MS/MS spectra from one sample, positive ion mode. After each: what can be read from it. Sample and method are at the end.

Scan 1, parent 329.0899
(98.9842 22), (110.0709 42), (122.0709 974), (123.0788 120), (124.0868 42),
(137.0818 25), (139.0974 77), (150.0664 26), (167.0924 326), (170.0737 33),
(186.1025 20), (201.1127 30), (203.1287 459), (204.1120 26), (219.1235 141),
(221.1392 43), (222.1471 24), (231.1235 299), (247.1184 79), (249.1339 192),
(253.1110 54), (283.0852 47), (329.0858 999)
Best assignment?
Losses from the precursor: SO3 to 249.1339. Formula candidates: C12H17N4O5S+ 0.71. The first would be C12H16N4O5S as [M+H]+. If C12H17N4O5S+: fragment formulas: 283.0852 C11H15N4O3S+, 249.1339 C12H17N4O2+, 247.1184 C12H15N4O2+, 231.1235 C12H15N4O+, 221.1392 C11H17N4O+, 219.1235 C11H15N4O+, 203.1287 C11H15N4+, 167.0924 C7H11N4O+, 139.0974 C6H11N4+, 124.0868 C6H10N3+, 122.0709 C6H8N3+, 110.0709 C5H8N3+. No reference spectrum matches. tR 61 s.

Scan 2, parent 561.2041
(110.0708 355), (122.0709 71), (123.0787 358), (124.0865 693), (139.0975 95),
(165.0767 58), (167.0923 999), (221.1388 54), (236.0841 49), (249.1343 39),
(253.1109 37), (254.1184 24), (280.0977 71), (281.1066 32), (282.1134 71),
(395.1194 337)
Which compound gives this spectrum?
By mass alone: 167.0923 C7H11N4O+, 139.0975 C6H11N4+, 124.0865 C6H10N3+, 122.0709 C6H8N3+, 110.0708 C5H8N3+. Formula: undetermined. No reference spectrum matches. tR 72 s.

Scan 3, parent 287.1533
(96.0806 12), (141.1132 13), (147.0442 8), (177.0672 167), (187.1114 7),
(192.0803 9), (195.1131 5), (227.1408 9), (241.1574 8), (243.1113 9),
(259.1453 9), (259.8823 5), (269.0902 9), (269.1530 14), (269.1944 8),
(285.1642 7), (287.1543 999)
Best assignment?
By mass alone: 141.1132 C6H13N4+, 96.0806 C6H10N+. Formula: undetermined. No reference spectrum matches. tR 151 s.

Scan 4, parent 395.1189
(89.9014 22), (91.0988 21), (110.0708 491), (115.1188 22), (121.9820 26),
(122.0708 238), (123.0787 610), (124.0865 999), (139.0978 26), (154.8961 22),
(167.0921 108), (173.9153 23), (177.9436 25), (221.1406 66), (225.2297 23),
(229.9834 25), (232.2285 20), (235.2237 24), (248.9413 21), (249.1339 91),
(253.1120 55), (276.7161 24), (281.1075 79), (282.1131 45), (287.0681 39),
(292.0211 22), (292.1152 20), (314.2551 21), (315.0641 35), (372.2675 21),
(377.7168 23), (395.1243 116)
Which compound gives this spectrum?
By mass alone: 167.0921 C7H11N4O+, 124.0865 C6H10N3+, 122.0708 C6H8N3+, 110.0708 C5H8N3+. Formula candidates: C17H23N4O3S2+ 0.37. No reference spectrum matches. tR 78 s.

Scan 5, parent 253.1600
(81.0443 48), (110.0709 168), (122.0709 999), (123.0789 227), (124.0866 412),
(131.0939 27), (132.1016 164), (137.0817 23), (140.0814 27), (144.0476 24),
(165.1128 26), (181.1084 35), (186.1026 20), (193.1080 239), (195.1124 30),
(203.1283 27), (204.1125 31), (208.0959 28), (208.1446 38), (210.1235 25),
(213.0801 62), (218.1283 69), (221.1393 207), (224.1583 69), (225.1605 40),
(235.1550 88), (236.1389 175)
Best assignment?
Formula: undetermined. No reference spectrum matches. tR 59 s.

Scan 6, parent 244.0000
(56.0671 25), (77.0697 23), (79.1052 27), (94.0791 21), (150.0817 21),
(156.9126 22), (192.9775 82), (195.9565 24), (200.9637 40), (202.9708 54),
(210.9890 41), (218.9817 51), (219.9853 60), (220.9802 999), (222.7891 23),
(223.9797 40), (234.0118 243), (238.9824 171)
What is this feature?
Reads as inorganic or metal-containing ion. Confidence 0.80. tR 38 s.

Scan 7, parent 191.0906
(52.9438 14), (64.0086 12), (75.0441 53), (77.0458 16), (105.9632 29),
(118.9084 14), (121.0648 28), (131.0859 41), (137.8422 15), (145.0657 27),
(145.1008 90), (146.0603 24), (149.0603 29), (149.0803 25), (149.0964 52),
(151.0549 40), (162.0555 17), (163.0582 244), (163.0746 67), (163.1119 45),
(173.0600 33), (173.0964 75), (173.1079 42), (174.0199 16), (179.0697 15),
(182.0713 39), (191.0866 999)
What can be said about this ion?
Losses from the precursor: C2H2O to 149.0803. By mass alone: 149.0803 C6H13O4+, 75.0441 C3H7O2+. Formula: undetermined. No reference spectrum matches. tR 200 s.

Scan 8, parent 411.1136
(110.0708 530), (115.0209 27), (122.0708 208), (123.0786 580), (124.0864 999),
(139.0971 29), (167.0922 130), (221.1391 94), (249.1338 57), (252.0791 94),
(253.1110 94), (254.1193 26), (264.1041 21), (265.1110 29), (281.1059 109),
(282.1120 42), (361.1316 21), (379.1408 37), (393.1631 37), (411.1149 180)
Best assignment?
By mass alone: 167.0922 C7H11N4O+, 124.0864 C6H10N3+, 122.0708 C6H8N3+, 110.0708 C5H8N3+. Formula candidates: C17H23N4O4S2+ 0.48. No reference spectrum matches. tR 181 s.

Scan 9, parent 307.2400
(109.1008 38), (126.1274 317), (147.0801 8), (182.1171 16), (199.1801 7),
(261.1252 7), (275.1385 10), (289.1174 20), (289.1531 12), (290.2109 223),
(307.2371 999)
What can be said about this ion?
By mass alone: 109.1008 C8H13+. Formula: undetermined. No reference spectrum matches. tR 184 s.

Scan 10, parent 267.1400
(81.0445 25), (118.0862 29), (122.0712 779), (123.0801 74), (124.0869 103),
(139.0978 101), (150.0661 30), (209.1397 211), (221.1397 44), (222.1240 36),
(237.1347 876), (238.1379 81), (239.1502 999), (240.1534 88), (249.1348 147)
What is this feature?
By mass alone: 139.0978 C6H11N4+, 124.0869 C6H10N3+, 123.0801 C8H11O+, 122.0712 C6H8N3+. Formula: undetermined. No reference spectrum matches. tR 41 s.

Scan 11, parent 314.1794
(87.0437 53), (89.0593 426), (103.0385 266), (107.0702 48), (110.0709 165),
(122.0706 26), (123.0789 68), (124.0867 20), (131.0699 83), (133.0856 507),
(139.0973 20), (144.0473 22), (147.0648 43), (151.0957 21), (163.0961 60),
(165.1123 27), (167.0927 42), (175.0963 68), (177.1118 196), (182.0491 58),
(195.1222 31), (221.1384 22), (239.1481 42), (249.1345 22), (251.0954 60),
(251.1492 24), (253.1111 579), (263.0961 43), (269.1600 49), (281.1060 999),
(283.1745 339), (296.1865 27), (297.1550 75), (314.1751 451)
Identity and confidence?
Likely formula C12H24O8 ([M+NH4]+, ion C12H28NO8+). tR 185 s.

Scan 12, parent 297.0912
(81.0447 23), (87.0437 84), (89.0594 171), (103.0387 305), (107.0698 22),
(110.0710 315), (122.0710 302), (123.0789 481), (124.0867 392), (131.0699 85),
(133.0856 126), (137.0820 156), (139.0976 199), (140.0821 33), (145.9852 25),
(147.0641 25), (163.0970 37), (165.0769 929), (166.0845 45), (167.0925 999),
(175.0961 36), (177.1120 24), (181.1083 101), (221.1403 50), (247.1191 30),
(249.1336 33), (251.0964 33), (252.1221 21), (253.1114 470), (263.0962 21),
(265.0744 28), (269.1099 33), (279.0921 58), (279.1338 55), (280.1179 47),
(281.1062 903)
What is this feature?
By mass alone: 131.0699 C6H11O3+, 103.0387 C4H7O3+, 89.0594 C4H9O2+, 87.0437 C4H7O2+. Formula: undetermined. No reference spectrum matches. tR 175 s.

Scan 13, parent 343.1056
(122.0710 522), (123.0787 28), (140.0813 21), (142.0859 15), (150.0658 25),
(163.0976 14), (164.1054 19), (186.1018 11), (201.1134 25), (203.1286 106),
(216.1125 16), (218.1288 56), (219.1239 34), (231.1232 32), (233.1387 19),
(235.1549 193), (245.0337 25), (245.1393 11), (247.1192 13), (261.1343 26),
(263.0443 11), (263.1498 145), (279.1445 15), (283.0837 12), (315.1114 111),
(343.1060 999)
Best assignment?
Losses from the precursor: CO to 315.1114, SO3 to 263.1498. By mass alone: 122.0710 C6H8N3+. Formula candidates: C13H19N4O5S+ 0.32. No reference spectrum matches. tR 136 s.

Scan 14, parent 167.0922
(79.0538 118), (81.0445 16) <C4H5N2+>, (84.9594 22), (93.0697 17), (95.0488 12),
(97.0646 9), (102.9697 22), (105.0332 16), (107.0488 13), (107.0852 44),
(109.0647 12), (111.0438 5), (120.9804 49), (121.0640 28) <C6H7N3+•>, (121.1011 29),
(122.0709 119) <C6H8N3+>, (123.0437 32), (123.0804 10), (125.0596 24), (125.0707 17) <C6H9N2O+>,
(125.0958 15), (131.0852 8), (131.9299 6), (138.9908 23), (139.0757 27),
(139.0975 203) <C6H11N4+>, (140.0710 5), (140.0816 23) <C6H10N3O+>, (143.9662 10), (143.9965 16),
(149.0228 58), (149.0597 29), (149.0955 46), (149.9403 16), (150.0658 28) <C7H8N3O+>,
(167.0923 999) <C7H11N4O+ (precursor)>
Which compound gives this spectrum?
Tentatively 4-amino-5-formamidomethyl-2-methylpyrimidine, Cc1ncc(CNC=O)c(N)n1 (C7H10N4O, [M+H]+). Likely class: Diazines. Confidence 0.61. tR 32 s.
Chance of each structure for C7H10N4O [M+H]+: 4-amino-5-formamidomethyl-2-methylpyrimidine, Cc1ncc(CNC=O)c(N)n1, p=61%; none of these, p=39%

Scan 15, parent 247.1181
(109.0756 5) <C6H9N2+>, (122.0709 37) <C6H8N3+>, (123.0787 7), (174.1026 9) <C10H12N3+>, (202.0972 89) <C11H12N3O+>,
(215.0885 14), (219.1235 116) <C11H15N4O+>, (229.0971 8), (247.1188 999) <C12H15N4O2+ (precursor)>
Best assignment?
The ion is C12H15N4O2+. This scan alone may not settle the call. Confidence 0.94. tR 85 s.

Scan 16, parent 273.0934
(75.0438 10), (87.0433 6), (114.0911 8), (131.0699 17) <C6H11O3+>, (191.0911 42) <C8H15O5+>,
(213.0730 285) <C8H14NaO5+>, (245.1279 6), (255.1129 32), (273.0945 999) <C10H18NaO7+ (precursor)>
What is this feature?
Likely formula C10H18O7 ([M+Na]+, ion C10H18NaO7+). Confidence 0.83. tR 199 s.
Chance of each structure for C10H18O7 [M+Na]+: [2-acetyloxy-3-(2,3-dihydroxypropoxy)propyl] acetate, CC(=O)OCC(COCC(O)CO)OC(C)=O, p=17%; [3-(3-acetyloxy-2-hydroxypropoxy)-2-hydroxypropyl] acetate, CC(=O)OCC(O)COCC(O)COC(C)=O, p=7%; none of these, p=76%

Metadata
Source given for the study: environmental samples
Acquired on: LTQ Orbitrap Elite
Material: bulk seawater dissolved organic matter
Extract: solid phase extraction, PPL 200 mg
Dataset: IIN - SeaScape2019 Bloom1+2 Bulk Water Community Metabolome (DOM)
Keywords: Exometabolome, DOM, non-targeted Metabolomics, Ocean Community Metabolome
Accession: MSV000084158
